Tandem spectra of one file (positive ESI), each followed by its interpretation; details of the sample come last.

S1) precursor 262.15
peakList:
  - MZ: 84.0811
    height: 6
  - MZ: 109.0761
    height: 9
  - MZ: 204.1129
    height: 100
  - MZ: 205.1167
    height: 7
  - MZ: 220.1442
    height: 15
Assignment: Formula: undetermined. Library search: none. tR 2.0 min.

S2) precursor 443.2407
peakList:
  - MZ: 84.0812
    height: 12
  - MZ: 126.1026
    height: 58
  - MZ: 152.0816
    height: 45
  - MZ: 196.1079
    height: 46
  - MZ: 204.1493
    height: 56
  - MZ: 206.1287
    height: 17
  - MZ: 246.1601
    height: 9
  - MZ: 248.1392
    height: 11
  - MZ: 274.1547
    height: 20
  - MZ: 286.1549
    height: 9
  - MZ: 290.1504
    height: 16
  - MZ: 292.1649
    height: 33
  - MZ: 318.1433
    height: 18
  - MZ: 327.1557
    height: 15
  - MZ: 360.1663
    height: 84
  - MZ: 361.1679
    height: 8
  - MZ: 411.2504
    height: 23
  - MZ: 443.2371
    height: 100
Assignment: Fragments with one fitting formula: 152.0816 C7H10N3O+, 84.0812 C5H10N+. Formula: undetermined. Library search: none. tR 2.0 min.

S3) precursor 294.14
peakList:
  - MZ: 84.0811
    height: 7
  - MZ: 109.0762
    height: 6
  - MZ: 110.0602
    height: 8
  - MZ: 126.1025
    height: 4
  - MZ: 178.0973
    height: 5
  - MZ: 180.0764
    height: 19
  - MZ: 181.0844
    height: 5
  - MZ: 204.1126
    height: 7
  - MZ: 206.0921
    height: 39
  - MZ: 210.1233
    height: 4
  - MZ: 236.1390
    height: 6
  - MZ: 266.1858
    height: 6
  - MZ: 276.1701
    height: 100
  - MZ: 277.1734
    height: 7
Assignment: Fragments with one fitting formula: 109.0762 C6H9N2+, 84.0811 C5H10N+. Formula: undetermined. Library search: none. tR 2.0 min.

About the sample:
Organism or sample type: Euphorbiaceae
Instrument: Q-Exactive Plus
Preparation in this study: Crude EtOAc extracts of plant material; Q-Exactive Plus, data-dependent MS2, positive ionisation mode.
Extract: ethyl acetate
Setting: New Caledonia
Method: Q-Exactive Plus, ddMS2, positive mode
Material: plant crude extract
Study: New Caledonian Euphorbiaceae part1
